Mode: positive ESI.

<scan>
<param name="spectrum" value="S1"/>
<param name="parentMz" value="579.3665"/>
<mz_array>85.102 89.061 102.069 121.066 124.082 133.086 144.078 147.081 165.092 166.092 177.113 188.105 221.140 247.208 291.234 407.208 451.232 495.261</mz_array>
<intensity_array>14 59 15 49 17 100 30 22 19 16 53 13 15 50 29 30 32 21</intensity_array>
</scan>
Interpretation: Small ions: 89.061 C4H9O2+, 85.102 C6H13+. Often a marker: 89.061 (polyethylene glycol unit); isomers are possible. No confident formula. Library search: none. RT = 6.9 min

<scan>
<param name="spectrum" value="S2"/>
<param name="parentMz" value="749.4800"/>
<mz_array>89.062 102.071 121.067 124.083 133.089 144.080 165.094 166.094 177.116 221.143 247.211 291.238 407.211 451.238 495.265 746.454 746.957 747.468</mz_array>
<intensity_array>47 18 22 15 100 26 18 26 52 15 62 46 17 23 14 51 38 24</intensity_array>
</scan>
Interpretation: Small ions: 89.062 C4H9O2+. Often a marker: 89.062 (polyethylene glycol unit); isomers are possible. No confident formula. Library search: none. RT = 6.9 min

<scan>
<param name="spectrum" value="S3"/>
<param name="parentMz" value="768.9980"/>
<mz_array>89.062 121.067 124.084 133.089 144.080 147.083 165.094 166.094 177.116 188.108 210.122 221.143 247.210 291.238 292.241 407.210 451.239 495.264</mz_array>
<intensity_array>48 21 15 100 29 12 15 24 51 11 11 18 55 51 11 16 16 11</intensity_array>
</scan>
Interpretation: Small ions: 89.062 C4H9O2+. Often a marker: 89.062 (polyethylene glycol unit); isomers are possible. No confident formula. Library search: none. RT = 6.9 min

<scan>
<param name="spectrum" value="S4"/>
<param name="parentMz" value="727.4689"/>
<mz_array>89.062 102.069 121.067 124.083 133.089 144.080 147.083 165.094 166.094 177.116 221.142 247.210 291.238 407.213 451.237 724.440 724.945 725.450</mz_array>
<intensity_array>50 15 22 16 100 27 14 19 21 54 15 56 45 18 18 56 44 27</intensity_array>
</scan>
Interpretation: No confident formula. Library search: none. RT = 6.9 min

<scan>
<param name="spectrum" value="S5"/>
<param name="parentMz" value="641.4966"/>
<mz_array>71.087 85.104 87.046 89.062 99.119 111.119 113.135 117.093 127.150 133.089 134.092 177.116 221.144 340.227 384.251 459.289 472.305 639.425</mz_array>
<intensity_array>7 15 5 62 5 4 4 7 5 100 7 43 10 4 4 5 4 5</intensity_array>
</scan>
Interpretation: Small ions: 127.150 C9H19+, 71.087 C5H11+. No confident formula. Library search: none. RT = 7.3 min

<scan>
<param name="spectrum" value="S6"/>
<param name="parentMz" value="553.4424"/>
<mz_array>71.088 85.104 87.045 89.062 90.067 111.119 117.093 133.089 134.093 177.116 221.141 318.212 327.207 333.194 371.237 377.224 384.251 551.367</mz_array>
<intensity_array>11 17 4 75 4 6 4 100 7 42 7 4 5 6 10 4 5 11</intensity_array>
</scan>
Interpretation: Tentative composition C28H61N2O8+. This ion alone may not settle the call. RT = 7.3 min.
Peak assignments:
m/z 371.237 C15H35N2O8+
m/z 87.045 C4H7O2+

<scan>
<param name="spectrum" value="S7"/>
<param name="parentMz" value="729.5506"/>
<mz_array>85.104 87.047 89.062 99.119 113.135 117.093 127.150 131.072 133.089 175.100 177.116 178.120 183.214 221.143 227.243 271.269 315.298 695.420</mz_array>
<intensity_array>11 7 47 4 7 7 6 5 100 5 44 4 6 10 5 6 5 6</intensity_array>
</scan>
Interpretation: Small ions: 127.150 C9H19+, 89.062 C4H9O2+. Often a marker: 89.062 (polyethylene glycol unit); isomers are possible. No confident formula. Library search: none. RT = 7.3 min

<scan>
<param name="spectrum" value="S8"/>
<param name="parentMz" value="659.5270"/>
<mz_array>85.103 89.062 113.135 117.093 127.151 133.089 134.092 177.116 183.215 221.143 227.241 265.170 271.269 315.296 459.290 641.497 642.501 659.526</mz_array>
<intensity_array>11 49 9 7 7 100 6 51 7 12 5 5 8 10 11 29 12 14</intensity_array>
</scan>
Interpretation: Tentative composition C39H72NaO6+. The call may need more than this one scan. Much of the strong signal is not assigned to this ion. RT = 7.3 min

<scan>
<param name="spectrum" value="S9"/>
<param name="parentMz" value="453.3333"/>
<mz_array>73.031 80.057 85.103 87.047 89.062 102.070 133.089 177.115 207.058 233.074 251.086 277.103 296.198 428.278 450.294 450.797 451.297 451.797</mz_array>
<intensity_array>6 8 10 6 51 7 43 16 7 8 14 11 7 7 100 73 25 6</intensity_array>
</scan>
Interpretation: Tentative composition C30H45O3+. The call may need more than this one scan. Much of the strong signal is not assigned to this ion. RT = 7.4 min

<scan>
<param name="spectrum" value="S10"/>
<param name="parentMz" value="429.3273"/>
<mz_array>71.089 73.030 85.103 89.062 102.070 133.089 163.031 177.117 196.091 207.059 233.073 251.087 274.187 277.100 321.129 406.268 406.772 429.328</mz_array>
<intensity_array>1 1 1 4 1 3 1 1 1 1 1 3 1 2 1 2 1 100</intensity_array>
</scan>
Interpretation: Small ions: 85.103 C6H13+, 73.030 C3H5O2+. No confident formula. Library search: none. RT = 7.4 min

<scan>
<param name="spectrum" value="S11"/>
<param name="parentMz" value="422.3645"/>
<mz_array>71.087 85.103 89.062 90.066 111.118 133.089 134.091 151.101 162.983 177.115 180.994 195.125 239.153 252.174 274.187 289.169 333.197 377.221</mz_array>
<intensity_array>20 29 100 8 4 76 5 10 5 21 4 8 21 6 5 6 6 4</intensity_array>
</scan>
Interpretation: Small ions: 85.103 C6H13+, 71.087 C5H11+. No confident formula. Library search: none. RT = 7.4 min

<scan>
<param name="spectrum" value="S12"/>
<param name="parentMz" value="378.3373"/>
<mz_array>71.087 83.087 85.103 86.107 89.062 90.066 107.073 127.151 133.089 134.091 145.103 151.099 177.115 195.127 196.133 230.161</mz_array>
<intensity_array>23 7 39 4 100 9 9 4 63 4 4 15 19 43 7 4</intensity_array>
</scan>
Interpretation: Small ions: 85.103 C6H13+, 83.087 C6H11+, 71.087 C5H11+. No confident formula. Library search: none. RT = 7.4 min

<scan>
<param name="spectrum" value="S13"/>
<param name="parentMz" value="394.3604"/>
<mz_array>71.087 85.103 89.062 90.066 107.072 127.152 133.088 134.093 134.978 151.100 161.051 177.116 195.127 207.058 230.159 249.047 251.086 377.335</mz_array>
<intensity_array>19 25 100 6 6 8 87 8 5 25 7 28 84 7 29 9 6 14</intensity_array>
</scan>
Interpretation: Losses from the precursor: NH3 to 377.335. Small ions: 71.087 C5H11+. No confident formula. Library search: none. RT = 7.5 min

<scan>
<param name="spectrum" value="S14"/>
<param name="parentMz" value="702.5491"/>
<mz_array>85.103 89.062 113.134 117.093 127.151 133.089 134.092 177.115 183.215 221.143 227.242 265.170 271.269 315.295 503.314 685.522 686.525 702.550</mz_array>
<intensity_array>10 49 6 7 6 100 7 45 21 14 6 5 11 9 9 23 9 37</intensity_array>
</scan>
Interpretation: Losses from the precursor: NH3 to 685.522. Small ions: 113.134 C8H17+, 89.062 C4H9O2+. Often a marker: 89.062 (polyethylene glycol unit); isomers are possible. No confident formula. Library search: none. RT = 7.5 min

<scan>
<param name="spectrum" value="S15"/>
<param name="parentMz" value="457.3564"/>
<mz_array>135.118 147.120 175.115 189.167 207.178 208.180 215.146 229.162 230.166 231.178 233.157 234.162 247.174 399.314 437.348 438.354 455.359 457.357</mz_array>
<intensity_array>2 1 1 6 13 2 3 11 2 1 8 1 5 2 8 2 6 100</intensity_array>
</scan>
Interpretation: Losses from the precursor: HF to 437.348. Small ions: 135.118 C10H15+. No confident formula. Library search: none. RT = 7.6 min

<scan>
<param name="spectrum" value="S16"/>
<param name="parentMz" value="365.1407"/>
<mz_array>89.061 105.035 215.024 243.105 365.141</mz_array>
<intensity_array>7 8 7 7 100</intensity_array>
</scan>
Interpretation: Tentatively Di(propylene glycol) dibenzoate, CC(COCC(C)OC(=O)c1ccccc1)OC(=O)c1ccccc1 or a related isomer (C20H22O5, [M+Na]+). A better scan would help confirm this. RT = 7.7 min.
Peak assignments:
m/z 243.105 C15H15O3+
m/z 105.035 C7H5O+
Ranked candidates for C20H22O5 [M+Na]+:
10% Di(propylene glycol) dibenzoate, CC(COCC(C)OC(=O)c1ccccc1)OC(=O)c1ccccc1
5% 3-(3-benzoyloxypropoxy)propyl benzoate, O=C(OCCCOCCCOC(=O)c1ccccc1)c1ccccc1
4% 2-(2-benzoyloxypropoxy)propyl benzoate, CC(COC(=O)c1ccccc1)OCC(C)OC(=O)c1ccccc1
3% [2-(benzoyloxymethyl)-2-(hydroxymethyl)butyl] benzoate, CCC(CO)(COC(=O)c1ccccc1)COC(=O)c1ccccc1
78% other

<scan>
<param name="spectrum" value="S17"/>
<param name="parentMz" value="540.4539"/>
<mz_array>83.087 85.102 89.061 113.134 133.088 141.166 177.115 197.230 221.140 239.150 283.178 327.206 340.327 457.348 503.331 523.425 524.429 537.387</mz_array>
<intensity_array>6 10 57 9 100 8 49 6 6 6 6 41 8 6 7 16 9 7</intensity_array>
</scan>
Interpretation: Tentative composition C28H62NO8+. A better scan would help confirm this. RT = 7.8 min.
Peak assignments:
m/z 523.425 C28H59O8+ (loss of NH3)
m/z 239.150 C10H23O6+
m/z 141.166 C10H21+
m/z 113.134 C8H17+
m/z 85.102 C6H13+
m/z 83.087 C6H11+

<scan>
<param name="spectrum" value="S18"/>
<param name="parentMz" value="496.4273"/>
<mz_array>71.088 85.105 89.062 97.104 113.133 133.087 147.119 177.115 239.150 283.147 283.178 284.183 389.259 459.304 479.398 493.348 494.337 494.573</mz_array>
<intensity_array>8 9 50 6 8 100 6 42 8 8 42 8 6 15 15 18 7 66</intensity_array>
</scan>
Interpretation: Tentative composition C26H58NO7+. A better scan would help confirm this. RT = 7.8 min.
Peak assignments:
m/z 479.398 C26H55O7+ (loss of NH3)
m/z 283.178 C12H27O7+
m/z 239.150 C10H23O6+
m/z 147.119 C11H15+
m/z 113.133 C8H17+

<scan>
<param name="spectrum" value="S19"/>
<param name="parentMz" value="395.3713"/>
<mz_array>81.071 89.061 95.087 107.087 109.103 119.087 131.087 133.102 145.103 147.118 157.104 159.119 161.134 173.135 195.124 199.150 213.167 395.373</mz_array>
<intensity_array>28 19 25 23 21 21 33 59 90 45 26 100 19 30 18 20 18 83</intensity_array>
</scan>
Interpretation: Tentative composition C29H47+. A better scan would help confirm this. RT = 7.8 min.
Peak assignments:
m/z 395.373 precursor
m/z 199.150 C15H19+
m/z 161.134 C12H17+
m/z 159.119 C12H15+
m/z 147.118 C11H15+
m/z 145.103 C11H13+
m/z 133.102 C10H13+
m/z 131.087 C10H11+
m/z 119.087 C9H11+
m/z 109.103 C8H13+
m/z 107.087 C8H11+
m/z 95.087 C7H11+
m/z 81.071 C6H9+

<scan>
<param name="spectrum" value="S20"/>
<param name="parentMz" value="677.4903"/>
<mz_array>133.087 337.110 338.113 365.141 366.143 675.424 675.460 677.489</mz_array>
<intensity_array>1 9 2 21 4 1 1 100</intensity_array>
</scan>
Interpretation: Tentative composition C34H70NaO11+. This ion alone may not settle the call. RT = 7.8 min

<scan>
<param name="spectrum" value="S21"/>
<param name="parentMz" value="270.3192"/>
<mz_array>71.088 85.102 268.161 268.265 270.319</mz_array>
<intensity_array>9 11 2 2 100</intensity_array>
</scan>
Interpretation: Ion formula C18H40N+; adduct and structure open. A better scan would help confirm this. RT = 7.8 min

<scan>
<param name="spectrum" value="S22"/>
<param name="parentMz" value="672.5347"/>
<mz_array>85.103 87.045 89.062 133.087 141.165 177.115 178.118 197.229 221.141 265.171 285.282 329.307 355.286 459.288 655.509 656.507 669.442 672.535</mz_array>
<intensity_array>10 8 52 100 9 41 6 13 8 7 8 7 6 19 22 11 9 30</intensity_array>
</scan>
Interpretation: Tentative composition C34H74NO11+. A better scan would help confirm this. RT = 7.8 min.
Peak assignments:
m/z 672.535 precursor
m/z 355.286 C21H39O4+
m/z 329.307 C20H41O3+
m/z 285.282 C18H37O2+
m/z 221.141 C10H21O5+
m/z 141.165 C10H21+
m/z 133.087 C6H13O3+
m/z 87.045 C4H7O2+
m/z 85.103 C6H13+

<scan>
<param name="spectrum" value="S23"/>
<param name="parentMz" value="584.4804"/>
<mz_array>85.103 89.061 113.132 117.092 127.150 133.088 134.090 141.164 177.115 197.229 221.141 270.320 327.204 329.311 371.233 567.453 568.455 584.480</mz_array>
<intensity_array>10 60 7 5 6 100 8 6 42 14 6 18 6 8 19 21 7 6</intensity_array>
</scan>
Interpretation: Tentative composition C30H66NO9+. A better scan would help confirm this. RT = 7.8 min.
Peak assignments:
m/z 584.480 precursor
m/z 567.453 C30H63O9+ (loss of NH3)
m/z 327.204 C14H31O8+
m/z 141.164 C10H21+
m/z 133.088 C6H13O3+
m/z 127.150 C9H19+
m/z 117.092 C6H13O2+
m/z 113.132 C8H17+
m/z 89.061 C4H9O2+
m/z 85.103 C6H13+

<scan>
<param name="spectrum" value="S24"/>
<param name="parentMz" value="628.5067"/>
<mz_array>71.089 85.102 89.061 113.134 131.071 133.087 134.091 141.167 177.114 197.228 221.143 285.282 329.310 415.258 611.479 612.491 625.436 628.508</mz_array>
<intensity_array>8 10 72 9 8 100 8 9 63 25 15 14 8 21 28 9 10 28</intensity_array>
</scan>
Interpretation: Losses from the precursor: NH3 to 611.479. Small ions: 113.134 C8H17+, 89.061 C4H9O2+, 85.102 C6H13+. Often a marker: 89.061 (polyethylene glycol unit); isomers are possible. No confident formula. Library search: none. RT = 7.8 min

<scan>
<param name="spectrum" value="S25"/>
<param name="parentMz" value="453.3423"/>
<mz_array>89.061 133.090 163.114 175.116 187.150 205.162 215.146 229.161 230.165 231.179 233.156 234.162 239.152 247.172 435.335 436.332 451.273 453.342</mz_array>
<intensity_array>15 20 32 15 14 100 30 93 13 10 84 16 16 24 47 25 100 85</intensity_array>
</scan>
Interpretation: Losses from the precursor: H2O to 435.335. Small ions: 89.061 C4H9O2+. No confident formula. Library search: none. RT = 7.9 min

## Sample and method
Organism: Homo sapiens
MS platform: maXis
Preparation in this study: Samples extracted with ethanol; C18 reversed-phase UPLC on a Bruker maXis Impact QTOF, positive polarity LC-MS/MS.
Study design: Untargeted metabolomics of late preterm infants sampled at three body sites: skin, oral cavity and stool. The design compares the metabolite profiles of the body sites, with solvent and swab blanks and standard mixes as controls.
Material: oral cavity swab
Clinical group: healthy late preterm infant
Method: C18 RP-UPLC maXis Impact positive mode
Tags: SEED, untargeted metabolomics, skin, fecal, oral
